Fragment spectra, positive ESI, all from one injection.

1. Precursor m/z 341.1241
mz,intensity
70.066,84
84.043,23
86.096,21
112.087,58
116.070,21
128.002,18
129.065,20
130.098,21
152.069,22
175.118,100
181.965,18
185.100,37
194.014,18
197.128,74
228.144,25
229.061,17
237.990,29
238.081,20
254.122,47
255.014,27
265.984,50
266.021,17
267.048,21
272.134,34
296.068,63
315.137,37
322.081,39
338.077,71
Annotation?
Fragments with one fitting formula: 129.065 C5H9N2O2+, 116.070 C5H10NO2+, 86.096 C5H12N+. No formula scored well. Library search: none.

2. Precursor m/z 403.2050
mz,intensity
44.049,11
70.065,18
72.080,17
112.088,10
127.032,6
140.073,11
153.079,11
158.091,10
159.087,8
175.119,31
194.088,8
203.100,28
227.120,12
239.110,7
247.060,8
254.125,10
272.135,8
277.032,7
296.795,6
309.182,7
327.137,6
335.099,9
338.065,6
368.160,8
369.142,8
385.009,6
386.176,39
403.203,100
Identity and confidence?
Fragments with one fitting formula: 158.091 C6H12N3O2+, 72.080 C4H10N+, 70.065 C4H8N+, 44.049 C2H6N+. No formula scored well. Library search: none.

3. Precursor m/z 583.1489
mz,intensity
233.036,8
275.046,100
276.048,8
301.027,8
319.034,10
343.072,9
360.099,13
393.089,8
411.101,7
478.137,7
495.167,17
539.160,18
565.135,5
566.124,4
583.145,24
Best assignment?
Formula candidates: C27H27N4O9S+ (100% of fragment height). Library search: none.

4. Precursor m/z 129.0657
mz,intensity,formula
41.039,4,C3H5+ (loss of C2H4N2O2)
52.948,7,
55.935,16,
56.050,15,C3H6N+ (loss of C2H3NO2)
56.943,7,
66.034,5,C4H4N+ (loss of CH5NO2)
72.937,11,
83.060,100,C4H7N2+ (loss of CH2O2)
84.044,15,C4H6NO+ (loss of CH3NO)
What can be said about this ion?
Tentatively 2-Amino-4-cyanobutanoic acid, N#CCCC(N)C(=O)O (C5H8N2O2, [M+H]+). Likely class: Carboxylic acids and derivatives.
Candidates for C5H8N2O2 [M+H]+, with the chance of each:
  2-Amino-4-cyanobutanoic acid, N#CCCC(N)C(=O)O, p=0.60
  something else, p=0.40

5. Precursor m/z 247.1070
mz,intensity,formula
56.050,5,C3H6N+ (loss of C10H9NO3)
83.061,10,C4H7N2+ (loss of C9H8O3)
84.045,100,C4H6NO+ (loss of C9H9NO2)
85.028,5,C4H5O2+ (loss of C9H10N2O)
91.054,73,C7H7+ benzyl/tropylium
101.071,12,C4H9N2O+ (loss of C9H6O2)
129.065,4,C5H9N2O2+ (loss of C8H6O)
130.050,12,C5H8NO3+ from *C(CCC(N)=O)C(=O)O
136.076,76,C8H10NO+ from *NC(=O)Cc1ccccc1
146.059,7,C9H8NO+ (loss of C4H7NO2)
Which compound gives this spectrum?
[M+H-H2O]+ of C13H16N2O4, probably Phenylacetylglutamine, NC(=O)CCC(NC(=O)Cc1ccccc1)C(=O)O.
Candidates, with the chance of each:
  Phenylacetylglutamine, NC(=O)CCC(NC(=O)Cc1ccccc1)C(=O)O as [M+H-H2O]+, p=0.88
  Antineoplaston A10, O=C1CCC(NC(=O)Cc2ccccc2)C(=O)N1 as [M+H]+, p=0.07
  something else, p=0.05

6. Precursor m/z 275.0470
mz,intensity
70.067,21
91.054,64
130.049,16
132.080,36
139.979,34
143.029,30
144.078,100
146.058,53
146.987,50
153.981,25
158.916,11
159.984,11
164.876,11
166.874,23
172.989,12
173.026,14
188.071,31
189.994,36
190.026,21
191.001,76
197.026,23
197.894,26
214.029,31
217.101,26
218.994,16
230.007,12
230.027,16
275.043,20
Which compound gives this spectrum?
Fragments with one fitting formula: 132.080 C9H10N+, 91.054 C7H7+. No formula scored well. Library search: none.

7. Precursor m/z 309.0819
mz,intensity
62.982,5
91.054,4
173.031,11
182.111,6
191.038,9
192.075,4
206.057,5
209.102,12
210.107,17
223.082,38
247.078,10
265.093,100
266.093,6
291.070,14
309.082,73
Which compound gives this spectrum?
Precursor loses H2O to 291.070, CO2 to 265.093. No formula scored well. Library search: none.

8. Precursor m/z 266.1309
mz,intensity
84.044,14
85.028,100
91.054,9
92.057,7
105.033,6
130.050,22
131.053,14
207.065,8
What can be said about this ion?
Fragments with one fitting formula: 91.054 C7H7+, 84.044 C4H6NO+. No formula scored well. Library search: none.

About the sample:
Species: Homo sapiens
Mass spectrometer: 6545 Q-TOF LC/MS
Project: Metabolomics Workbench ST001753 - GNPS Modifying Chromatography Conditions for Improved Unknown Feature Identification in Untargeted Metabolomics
Keywords: GNPS
